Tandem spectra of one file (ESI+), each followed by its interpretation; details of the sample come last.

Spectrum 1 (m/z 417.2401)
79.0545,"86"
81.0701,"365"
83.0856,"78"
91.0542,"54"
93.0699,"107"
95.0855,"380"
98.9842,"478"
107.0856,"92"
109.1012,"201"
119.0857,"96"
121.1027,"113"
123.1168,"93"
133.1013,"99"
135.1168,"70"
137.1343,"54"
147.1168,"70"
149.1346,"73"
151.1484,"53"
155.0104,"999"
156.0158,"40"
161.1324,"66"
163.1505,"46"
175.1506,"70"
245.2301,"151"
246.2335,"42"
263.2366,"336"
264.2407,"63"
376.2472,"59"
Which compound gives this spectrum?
Best ion formula, uncertain: C21H38O6P+. Confidence 0.64. Elutes at 5.2 min.
Chance of each structure for C21H37O6P [M+H]+: CPA(18:2(9Z,12Z)/0:0), CCCCCC=CCC=CCCCCCCCC(=O)OCC1COP(=O)(O)O1, p=43%; none of these, p=57%
Peak formulas, by exact mass: 79.0545 C6H7+; 81.0701 C6H9+; 83.0856 C6H11+; 91.0542 C7H7+; 93.0699 C7H9+; 95.0855 C7H11+; 98.9842 H4O4P+; 107.0856 C8H11+; 109.1012 C8H13+; 119.0857 C9H11+; 123.1168 C9H15+; 133.1013 C10H13+; 135.1168 C10H15+; 147.1168 C11H15+; 151.1484 C11H19+; 155.0104 C3H8O5P+; 161.1324 C12H17+; 263.2366 C18H31O+ (C3H7O5P lost)

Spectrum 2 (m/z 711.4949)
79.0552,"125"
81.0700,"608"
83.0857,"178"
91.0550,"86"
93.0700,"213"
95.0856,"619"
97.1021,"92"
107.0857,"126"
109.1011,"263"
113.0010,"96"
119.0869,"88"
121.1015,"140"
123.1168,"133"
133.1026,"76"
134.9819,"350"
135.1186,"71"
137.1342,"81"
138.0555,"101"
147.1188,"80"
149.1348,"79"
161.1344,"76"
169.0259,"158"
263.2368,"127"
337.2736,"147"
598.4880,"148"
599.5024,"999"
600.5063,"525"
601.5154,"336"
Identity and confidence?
[M+H]+ of C40H71O8P; a weak lead is CCCCCC=CCC=CCCCCCCCC(=O)OCC(COP(=O)(O)OC)OC(=O)CCCCCCCC=CCC=CCCCCC or something close to it. Confidence 0.55. Elutes at 5.2 min.
Chance of each structure for C40H71O8P [M+H]+: CCCCCC=CCC=CCCCCCCCC(=O)OCC(COP(=O)(O)OC)OC(=O)CCCCCCCC=CCC=CCCCCC, p=55%; none of these, p=45%
Peak formulas, by exact mass: 79.0552 C6H7+; 81.0700 C6H9+; 83.0857 C6H11+; 91.0550 C7H7+; 93.0700 C7H9+; 95.0856 C7H11+; 97.1021 C7H13+; 107.0857 C8H11+; 109.1011 C8H13+; 121.1015 C9H13+; 123.1168 C9H15+; 169.0259 C4H10O5P+; 263.2368 C18H31O+; 337.2736 C21H37O3+; 599.5024 C39H67O4+ (CH5O4P lost)

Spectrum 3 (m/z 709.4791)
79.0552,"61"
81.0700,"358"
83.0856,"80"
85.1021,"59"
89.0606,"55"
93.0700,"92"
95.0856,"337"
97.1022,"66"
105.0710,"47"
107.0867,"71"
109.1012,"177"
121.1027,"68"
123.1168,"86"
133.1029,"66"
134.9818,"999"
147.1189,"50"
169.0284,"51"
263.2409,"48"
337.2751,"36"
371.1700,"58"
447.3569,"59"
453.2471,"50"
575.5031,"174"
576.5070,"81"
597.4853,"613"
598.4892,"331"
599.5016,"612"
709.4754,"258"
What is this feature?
C38H71NaO8P+; most likely C38H71O8P as [M+Na]+. No structure assigned. Likely class: Glycerophospholipids. Confidence 0.94. Elutes at 5.2 min.
Chance of each structure for C38H71O8P [M+Na]+: CCCCCC=CCC=CCCCCCCCC(=O)OC(COC(=O)CCCCCCCCCCCCCCC)COP(=O)(O)OC, p=30%; CCCC=CCC=CCCCCCCCC(=O)OC(COC(=O)CCCCCCCCCCCCCCCCC)COP(=O)(O)OC, p=7%; none of these, p=63%
Peak formulas, by exact mass: 79.0552 C6H7+; 81.0700 C6H9+; 83.0856 C6H11+; 85.1021 C6H13+; 93.0700 C7H9+; 95.0856 C7H11+; 97.1022 C7H13+; 109.1012 C8H13+; 123.1168 C9H15+; 134.9818 CH5NaO4P+; 599.5016 C37H68NaO4+ (CH3O4P lost); 709.4754 C38H71NaO8P+ precursor

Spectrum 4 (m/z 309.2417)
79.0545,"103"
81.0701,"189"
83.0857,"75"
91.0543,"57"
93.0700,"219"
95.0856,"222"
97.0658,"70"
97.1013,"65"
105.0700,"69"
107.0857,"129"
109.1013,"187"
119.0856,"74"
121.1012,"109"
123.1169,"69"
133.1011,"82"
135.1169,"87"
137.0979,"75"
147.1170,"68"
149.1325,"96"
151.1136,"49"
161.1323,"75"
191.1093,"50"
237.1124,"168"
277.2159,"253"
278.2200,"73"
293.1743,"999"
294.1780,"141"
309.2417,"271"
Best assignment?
Best ion formula, uncertain: C19H33O3+. Confidence 0.76. Elutes at 5.3 min.
Peak formulas, by exact mass: 79.0545 C6H7+; 81.0701 C6H9+; 83.0857 C6H11+; 91.0543 C7H7+; 93.0700 C7H9+; 95.0856 C7H11+; 97.0658 C6H9O+; 97.1013 C7H13+; 105.0700 C8H9+; 107.0857 C8H11+; 109.1013 C8H13+; 119.0856 C9H11+ (C10H22O3 lost); 121.1012 C9H13+ (C10H20O3 lost); 123.1169 C9H15+ (C10H18O3 lost); 133.1011 C10H13+ (C9H20O3 lost); 135.1169 C10H15+ (C9H18O3 lost); 147.1170 C11H15+ (C8H18O3 lost); 149.1325 C11H17+ (C8H16O3 lost); 161.1323 C12H17+ (C7H16O3 lost); 277.2159 C18H29O2+ (CH4O lost); 309.2417 C19H33O3+ precursor

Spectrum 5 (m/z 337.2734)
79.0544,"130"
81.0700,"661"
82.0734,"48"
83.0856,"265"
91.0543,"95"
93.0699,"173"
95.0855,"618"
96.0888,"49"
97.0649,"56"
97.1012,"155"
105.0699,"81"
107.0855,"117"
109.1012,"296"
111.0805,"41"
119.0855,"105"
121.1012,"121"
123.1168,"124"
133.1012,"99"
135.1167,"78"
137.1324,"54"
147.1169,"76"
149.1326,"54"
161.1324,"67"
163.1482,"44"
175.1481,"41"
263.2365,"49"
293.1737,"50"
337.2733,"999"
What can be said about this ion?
A weak lead: MG 18:2, C21H38O4, [M+H-H2O]+. Confidence 0.58. Elutes at 5.3 min.
Peak formulas, by exact mass: 79.0544 C6H7+; 81.0700 C6H9+; 83.0856 C6H11+; 91.0543 C7H7+; 93.0699 C7H9+; 95.0855 C7H11+; 97.0649 C6H9O+; 97.1012 C7H13+; 105.0699 C8H9+; 107.0855 C8H11+; 109.1012 C8H13+; 111.0805 C7H11O+; 119.0855 C9H11+; 121.1012 C9H13+; 123.1168 C9H15+; 133.1012 C10H13+; 135.1167 C10H15+; 137.1324 C10H17+; 147.1169 C11H15+ (C10H22O3 lost); 149.1326 C11H17+ (C10H20O3 lost); 161.1324 C12H17+ (C9H20O3 lost); 163.1482 C12H19+ (C9H18O3 lost); 175.1481 C13H19+ (C8H18O3 lost); 263.2365 C18H31O+ (C3H6O2 lost); 337.2733 C21H37O3+ precursor

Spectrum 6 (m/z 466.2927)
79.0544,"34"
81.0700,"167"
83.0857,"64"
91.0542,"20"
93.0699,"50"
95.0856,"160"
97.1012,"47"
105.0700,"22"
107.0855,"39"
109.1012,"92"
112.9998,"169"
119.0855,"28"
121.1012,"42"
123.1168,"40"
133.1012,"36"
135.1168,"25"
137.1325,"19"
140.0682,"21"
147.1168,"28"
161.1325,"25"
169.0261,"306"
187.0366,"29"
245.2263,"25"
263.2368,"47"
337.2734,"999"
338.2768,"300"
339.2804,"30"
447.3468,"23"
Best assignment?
[M+NH4]+ of C22H41O7P; a weak lead is CCCCCC=CCC=CCCCCCCCC(=O)OCC(O)COP(=O)(O)OC or something close to it. Likely class: Glycerophospholipids. Confidence 0.52. Elutes at 5.3 min.
Chance of each structure for C22H41O7P [M+NH4]+: CCCCCC=CCC=CCCCCCCCC(=O)OCC(O)COP(=O)(O)OC, p=52%; CCCCCC=CCC=CCCCCCCCC(=O)OC(CO)COP(=O)(O)OC (in silico), p=4%; none of these, p=44%
Peak formulas, by exact mass: 81.0700 C6H9+; 83.0857 C6H11+; 93.0699 C7H9+; 95.0856 C7H11+; 97.1012 C7H13+; 109.1012 C8H13+; 112.9998 CH6O4P+; 121.1012 C9H13+; 123.1168 C9H15+; 169.0261 C4H10O5P+; 263.2368 C18H31O+; 337.2734 C21H37O3+ (CH8NO4P lost)

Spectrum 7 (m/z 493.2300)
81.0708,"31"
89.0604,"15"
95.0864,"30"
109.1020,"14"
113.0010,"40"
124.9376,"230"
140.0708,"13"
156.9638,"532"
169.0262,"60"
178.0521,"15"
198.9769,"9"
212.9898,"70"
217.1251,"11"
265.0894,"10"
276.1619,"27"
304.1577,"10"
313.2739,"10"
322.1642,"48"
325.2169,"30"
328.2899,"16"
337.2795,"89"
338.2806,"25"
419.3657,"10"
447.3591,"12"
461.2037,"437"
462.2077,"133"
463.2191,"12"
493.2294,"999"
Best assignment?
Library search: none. Formula: undetermined. Losses from the precursor: CH4O to 461.2037. Low-mass fragments fit 95.0864 C7H11+, 81.0708 C6H9+. Elutes at 5.3 min.

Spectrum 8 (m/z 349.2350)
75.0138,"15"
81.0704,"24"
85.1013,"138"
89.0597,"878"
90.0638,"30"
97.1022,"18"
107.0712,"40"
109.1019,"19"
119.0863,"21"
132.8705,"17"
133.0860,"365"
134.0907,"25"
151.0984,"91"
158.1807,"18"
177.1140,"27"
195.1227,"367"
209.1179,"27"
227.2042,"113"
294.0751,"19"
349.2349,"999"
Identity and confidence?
Best ion formula, uncertain: C19H34NaO4+. Confidence 0.56. Elutes at 5.3 min.
Peak formulas, by exact mass: 85.1013 C6H13+; 107.0712 C4H11O3+; 349.2349 C19H34NaO4+ precursor

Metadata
Organism or sample type: Zea mays with Bacillus subtilis
Instrument: Q-Exactive
Preparation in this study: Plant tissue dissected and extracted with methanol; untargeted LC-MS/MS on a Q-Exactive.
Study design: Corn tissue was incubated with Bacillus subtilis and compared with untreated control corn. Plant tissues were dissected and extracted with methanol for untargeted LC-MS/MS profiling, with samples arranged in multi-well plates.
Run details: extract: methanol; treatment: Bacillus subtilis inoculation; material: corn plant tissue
Title: Corn-Bacillus Interaction V
Accession: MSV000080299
